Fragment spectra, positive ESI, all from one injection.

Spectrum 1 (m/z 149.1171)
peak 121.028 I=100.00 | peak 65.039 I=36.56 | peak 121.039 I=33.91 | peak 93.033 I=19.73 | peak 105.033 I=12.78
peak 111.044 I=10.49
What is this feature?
Tentative composition C7H17O3+. The spectrum may be mixed. Elutes at 257 s. Collision energy 40.

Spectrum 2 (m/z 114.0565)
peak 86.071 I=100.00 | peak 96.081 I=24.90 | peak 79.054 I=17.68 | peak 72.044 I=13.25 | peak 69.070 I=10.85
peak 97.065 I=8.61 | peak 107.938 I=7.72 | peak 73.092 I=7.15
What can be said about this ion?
Fragments with one fitting formula: 72.044 C3H6NO+. No confident formula. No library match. The spectrum may be mixed. Elutes at 256 s. Collision energy 40.

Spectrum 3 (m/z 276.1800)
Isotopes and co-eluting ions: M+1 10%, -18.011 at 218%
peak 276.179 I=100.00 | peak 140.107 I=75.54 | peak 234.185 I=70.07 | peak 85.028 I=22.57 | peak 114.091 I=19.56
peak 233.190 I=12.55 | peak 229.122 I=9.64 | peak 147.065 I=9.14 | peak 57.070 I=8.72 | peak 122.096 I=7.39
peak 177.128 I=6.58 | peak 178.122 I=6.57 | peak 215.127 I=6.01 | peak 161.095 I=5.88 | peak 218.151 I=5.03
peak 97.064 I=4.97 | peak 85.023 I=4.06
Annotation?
Tentative composition C13H26NO5+. Another ion of the same compound would help confirm this. Elutes at 256 s. Collision energy 40.
Peak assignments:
  276.179: C13H26NO5+ precursor
  215.127: C11H19O4+
  178.122: C11H16NO+
  177.128: C12H17O+
  147.065: C6H11O4+
  140.107: C8H14NO+
  122.096: C8H12N+
  114.091: C6H12NO+
  97.064: C6H9O+
  85.028: C4H5O2+
  57.070: C4H9+

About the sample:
Mass spectrometer: Thermo Q Exactive HF-X Orbitrap
Sample: method: data-dependent MS/MS, positive mode; run type: pooled QC; chromatography: HILIC; SeQuant ZIC- pHILIC (150 x 2.1mm,5um); material: Brain
Study: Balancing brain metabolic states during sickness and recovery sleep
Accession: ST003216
